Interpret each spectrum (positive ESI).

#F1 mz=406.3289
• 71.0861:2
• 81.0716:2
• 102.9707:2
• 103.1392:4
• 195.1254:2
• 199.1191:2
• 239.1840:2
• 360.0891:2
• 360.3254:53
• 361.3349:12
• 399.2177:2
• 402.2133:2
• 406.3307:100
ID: Composition C25H44NO3+; not identified further. A better scan would help confirm this. (p = 0.97). Eluted at 11.2 min.
Peak formulas, by exact mass: 71.0861 = C5H11+; 360.3254 = C24H42NO+ (CH2O2 lost); 361.3349 = C24H43NO+•; 406.3307 = precursor

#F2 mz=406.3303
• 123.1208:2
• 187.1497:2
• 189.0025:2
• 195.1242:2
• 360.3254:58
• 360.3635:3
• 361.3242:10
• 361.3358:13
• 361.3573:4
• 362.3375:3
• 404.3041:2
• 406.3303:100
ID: Composition C25H44NO3+; not identified further. A better scan would help confirm this. (p = 0.98). Eluted at 11.2 min.
Peak formulas, by exact mass: 360.3254 = C24H42NO+ (CH2O2 lost); 361.3358 = C24H43NO+•; 406.3303 = precursor

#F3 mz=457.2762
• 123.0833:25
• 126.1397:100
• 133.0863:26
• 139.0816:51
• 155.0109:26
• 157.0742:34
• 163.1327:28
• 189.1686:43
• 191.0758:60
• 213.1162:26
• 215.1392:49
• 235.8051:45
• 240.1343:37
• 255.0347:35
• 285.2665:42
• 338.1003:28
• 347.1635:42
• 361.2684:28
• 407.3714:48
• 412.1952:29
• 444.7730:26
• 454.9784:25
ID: Fragments with one fitting formula: 163.1327 C8H19O3+, 133.0863 C6H13O3+. Often a marker: 133.0863 (polyethylene glycol unit); isomers are possible. Eluted at 11.2 min.

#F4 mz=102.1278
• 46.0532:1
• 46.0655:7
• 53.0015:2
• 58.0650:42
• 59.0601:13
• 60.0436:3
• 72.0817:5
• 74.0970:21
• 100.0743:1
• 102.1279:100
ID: [M+H]+ of C6H15N, probably Triethylamine, CCN(CC)CC. Likely class: Organonitrogen compounds. (p = 0.82). Eluted at 11.3 min.
Peak formulas, by exact mass: 46.0655 = C2H8N+ (C4H8 lost); 58.0650 = C3H8N+ (C3H8 lost); 72.0817 = C4H10N+ (C2H6 lost); 74.0970 = C4H12N+ (C2H4 lost); 102.1279 = precursor
Candidates for C6H15N [M+H]+, with the chance of each: Triethylamine, CCN(CC)CC: 82%; none of these: 18%

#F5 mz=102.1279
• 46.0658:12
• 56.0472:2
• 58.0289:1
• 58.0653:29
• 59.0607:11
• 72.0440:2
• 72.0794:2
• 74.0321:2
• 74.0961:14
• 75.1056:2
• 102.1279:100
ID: Tentative composition C6H16N+. The call may need more than this one scan. (p = 0.69). Eluted at 11.3 min.
Peak formulas, by exact mass: 46.0658 = C2H8N+ (C4H8 lost); 58.0653 = C3H8N+ (C3H8 lost); 74.0961 = C4H12N+ (C2H4 lost); 102.1279 = precursor
Candidates for C6H15N [M+H]+, with the chance of each: Triethylamine, CCN(CC)CC: 52%; none of these: 48%

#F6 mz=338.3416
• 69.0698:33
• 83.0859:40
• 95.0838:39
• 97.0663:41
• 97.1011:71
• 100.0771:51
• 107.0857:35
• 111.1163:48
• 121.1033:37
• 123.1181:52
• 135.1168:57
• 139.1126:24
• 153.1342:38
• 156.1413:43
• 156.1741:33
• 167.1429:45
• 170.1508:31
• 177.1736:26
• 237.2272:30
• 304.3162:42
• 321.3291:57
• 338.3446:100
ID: Fragments with one fitting formula: 156.1741 C10H22N+, 139.1126 C9H15O+, 135.1168 C10H15+, 111.1163 C8H15+, 107.0857 C8H11+, 97.1011 C7H13+, 83.0859 C6H11+, 69.0698 C5H9+. Eluted at 11.3 min.

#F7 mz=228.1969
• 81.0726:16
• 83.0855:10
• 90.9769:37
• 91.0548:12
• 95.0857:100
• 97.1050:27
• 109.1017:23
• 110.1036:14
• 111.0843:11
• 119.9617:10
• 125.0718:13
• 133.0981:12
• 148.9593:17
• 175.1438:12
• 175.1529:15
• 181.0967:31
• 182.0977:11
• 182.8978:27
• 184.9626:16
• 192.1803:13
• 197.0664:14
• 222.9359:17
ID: Tentative composition C13H26NO2+. A better scan would help confirm this. Some main peaks are unassigned, so the spectrum may be mixed. Eluted at 11.3 min.

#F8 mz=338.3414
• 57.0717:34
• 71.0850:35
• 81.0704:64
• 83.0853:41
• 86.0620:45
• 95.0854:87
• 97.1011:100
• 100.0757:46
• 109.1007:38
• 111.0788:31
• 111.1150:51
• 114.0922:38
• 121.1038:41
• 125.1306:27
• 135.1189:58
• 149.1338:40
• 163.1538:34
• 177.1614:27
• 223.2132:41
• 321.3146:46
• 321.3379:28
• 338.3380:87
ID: Precursor loses NH3 to 321.3146. Formula candidates: C22H44NO+ (score 0.78, explains 53%). The first would be C22H43NO as [M+H]+. Under C22H44NO+: main product ions: 321.3146 C22H41O+, 114.0922 C6H12NO+, 109.1007 C8H13+, 100.0757 C5H10NO+, 97.1011 C7H13+, 95.0854 C7H11+, 83.0853 C6H11+, 81.0704 C6H9+, 71.0850 C5H11+. Eluted at 11.4 min.

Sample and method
Species: Dictyotales
Mass spectrometer: UHPLC-ESI-MS qTof
Preparation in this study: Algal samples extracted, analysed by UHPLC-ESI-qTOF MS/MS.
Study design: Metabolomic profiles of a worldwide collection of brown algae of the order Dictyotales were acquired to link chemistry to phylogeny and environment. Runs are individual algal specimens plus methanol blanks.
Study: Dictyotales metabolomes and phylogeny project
